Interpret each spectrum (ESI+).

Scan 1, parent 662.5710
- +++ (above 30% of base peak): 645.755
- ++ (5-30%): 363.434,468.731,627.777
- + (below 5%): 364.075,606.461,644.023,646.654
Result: Composition C41H76NO5+; not identified further. This scan alone may not settle the call. Much of the strong signal is not assigned to this ion. tR 3687 s.

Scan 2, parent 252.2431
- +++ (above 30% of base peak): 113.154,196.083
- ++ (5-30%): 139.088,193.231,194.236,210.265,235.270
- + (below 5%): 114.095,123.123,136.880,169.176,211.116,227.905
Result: Composition C15H30N3+; not identified further. This scan alone may not settle the call. Much of the strong signal is not assigned to this ion. tR 3693 s.

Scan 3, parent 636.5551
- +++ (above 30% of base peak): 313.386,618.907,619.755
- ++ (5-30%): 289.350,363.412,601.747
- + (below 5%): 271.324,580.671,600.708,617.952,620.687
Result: Best ion formula, uncertain: C39H74NO5+. This scan alone may not settle the call. tR 3697 s.

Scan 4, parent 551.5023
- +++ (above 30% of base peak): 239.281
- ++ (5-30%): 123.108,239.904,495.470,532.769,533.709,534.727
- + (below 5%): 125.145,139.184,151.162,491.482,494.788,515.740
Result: Best ion formula, uncertain: C35H67O4+. This scan alone may not settle the call. tR 3696 s.

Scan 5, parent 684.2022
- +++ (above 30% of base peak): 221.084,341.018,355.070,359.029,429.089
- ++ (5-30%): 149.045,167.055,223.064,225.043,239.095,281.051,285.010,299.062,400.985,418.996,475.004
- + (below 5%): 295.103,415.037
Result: Likely siloxane background ion. tR 3704 s.

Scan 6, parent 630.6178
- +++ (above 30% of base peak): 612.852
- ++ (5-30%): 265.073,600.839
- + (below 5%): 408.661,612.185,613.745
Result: Composition C42H80NO2+; not identified further. This scan alone may not settle the call. Much of the strong signal is not assigned to this ion. tR 3716 s.

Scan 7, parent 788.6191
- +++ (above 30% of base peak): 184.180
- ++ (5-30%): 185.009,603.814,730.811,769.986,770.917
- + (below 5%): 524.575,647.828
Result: Best ion formula, uncertain: C44H87NO8P+. This scan alone may not settle the call. Much of the strong signal is not assigned to this ion. tR 3679 s.

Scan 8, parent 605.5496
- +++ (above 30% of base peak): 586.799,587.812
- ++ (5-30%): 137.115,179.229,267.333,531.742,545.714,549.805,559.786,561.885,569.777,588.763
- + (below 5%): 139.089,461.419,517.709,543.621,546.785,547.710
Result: Composition C39H73O4+; not identified further. This scan alone may not settle the call. tR 3706 s.

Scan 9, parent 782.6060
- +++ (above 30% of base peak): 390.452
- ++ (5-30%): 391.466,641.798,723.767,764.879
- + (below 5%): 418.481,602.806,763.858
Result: Best ion formula, uncertain: C45H85NO7P+. This scan alone may not settle the call. Much of the strong signal is not assigned to this ion. tR 3701 s.

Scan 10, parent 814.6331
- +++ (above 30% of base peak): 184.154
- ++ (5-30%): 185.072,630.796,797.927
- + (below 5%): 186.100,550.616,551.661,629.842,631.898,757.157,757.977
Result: Best ion formula, uncertain: C46H89NO8P+. This scan alone may not settle the call. Much of the strong signal is not assigned to this ion. tR 3672 s.

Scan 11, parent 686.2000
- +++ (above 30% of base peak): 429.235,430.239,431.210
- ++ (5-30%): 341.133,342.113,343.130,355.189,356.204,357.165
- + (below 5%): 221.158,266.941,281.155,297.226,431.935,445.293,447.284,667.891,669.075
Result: Likely siloxane background ion. This scan alone may not settle the call. tR 3708 s.

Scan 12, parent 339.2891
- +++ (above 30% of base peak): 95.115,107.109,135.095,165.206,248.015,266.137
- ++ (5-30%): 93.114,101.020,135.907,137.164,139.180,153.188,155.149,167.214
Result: Composition C21H39O3+; not identified further. This scan alone may not settle the call. Much of the strong signal is not assigned to this ion. tR 3712 s.

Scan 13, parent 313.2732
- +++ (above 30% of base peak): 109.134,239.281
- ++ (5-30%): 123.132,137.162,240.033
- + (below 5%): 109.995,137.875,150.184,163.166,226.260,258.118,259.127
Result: Best ion formula, uncertain: C19H37O3+. This scan alone may not settle the call. Much of the strong signal is not assigned to this ion. tR 3698 s.

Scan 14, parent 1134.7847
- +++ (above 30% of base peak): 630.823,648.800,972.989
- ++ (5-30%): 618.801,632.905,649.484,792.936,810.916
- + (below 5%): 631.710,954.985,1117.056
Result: Composition C60H112NO18+; not identified further. This scan alone may not settle the call. tR 3701 s.

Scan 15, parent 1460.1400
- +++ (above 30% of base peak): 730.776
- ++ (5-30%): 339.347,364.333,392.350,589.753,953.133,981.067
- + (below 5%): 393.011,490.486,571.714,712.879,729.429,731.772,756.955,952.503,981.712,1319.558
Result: Best ion formula, uncertain: C82H161N2O14P2+. This ion alone may not settle the call. Much of the strong signal is not assigned to this ion. tR 3670 s.

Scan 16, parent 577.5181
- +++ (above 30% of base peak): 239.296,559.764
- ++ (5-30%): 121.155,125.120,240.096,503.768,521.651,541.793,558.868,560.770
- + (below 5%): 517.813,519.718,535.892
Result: Composition C37H69O4+; not identified further. This scan alone may not settle the call. tR 3708 s.

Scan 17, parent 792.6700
- +++ (above 30% of base peak): 264.269 [C18H34N+]
- ++ (5-30%): 252.269 [C17H34N+],282.280 [C18H36NO+]
- + (below 5%): 184.073,265.273,266.285,292.300,600.608,612.608,614.624 [C42H80NO+ (loss of C6H10O6)],630.618
Result: Likely the lipid HexCer 42:2;O2 (C48H91NO8, [M+H-H2O]+). tR 3712 s.

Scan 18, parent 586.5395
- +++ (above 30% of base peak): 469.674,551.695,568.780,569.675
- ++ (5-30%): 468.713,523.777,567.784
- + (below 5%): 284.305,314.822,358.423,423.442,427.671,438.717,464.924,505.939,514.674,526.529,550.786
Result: Best ion formula, uncertain: C35H72NO5+. This scan alone may not settle the call. Much of the strong signal is not assigned to this ion. tR 3696 s.

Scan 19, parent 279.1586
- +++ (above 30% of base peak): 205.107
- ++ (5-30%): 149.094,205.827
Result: Best ion formula, uncertain: C16H23O4+. This scan alone may not settle the call. Much of the strong signal is not assigned to this ion. tR 3680 s.

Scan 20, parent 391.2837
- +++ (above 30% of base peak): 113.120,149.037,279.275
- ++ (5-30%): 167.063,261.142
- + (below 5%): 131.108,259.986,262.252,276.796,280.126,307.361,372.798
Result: Best ion formula, uncertain: C24H39O4+. This scan alone may not settle the call. tR 3691 s.

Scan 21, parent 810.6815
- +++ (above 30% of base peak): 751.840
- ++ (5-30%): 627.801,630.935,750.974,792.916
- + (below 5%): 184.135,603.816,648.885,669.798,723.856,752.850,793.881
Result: Best ion formula, uncertain: C48H92NO8+. This ion alone may not settle the call. Much of the strong signal is not assigned to this ion. tR 3711 s.

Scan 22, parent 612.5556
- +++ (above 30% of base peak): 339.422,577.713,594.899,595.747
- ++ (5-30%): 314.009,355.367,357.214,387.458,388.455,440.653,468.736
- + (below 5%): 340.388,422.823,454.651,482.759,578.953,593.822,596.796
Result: Best ion formula, uncertain: C37H74NO5+. Much of the strong signal is not assigned to this ion. tR 3708 s.

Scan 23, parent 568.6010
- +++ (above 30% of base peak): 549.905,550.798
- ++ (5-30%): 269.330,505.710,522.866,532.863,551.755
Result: Best ion formula, uncertain: C37H78NO2+. This scan alone may not settle the call. tR 3689 s.

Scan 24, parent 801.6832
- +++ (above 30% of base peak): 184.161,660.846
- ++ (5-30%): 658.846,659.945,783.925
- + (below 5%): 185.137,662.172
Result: Best ion formula, uncertain: C46H94N2O6P+. This scan alone may not settle the call. Much of the strong signal is not assigned to this ion. tR 3669 s.

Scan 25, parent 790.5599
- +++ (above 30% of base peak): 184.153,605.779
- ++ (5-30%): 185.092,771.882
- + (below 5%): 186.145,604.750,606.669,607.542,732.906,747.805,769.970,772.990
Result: Composition C42H81NO10P+; not identified further. This scan alone may not settle the call. Much of the strong signal is not assigned to this ion. tR 3685 s.

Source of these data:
Sample origin: Homo sapiens
MS platform: LTQ Orbitrap Velos
Study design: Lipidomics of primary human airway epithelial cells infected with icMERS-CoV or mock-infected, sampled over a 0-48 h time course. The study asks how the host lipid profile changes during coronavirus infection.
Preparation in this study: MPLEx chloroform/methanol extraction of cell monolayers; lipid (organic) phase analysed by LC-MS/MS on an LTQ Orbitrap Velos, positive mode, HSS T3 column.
Sample metadata: treatment: icMERS-CoV infection; method: lipidomics LC-MS/MS positive mode, HSS T3 column, LTQ Orbitrap Velos; time: 36 h; material: primary human airway epithelial cells
Study: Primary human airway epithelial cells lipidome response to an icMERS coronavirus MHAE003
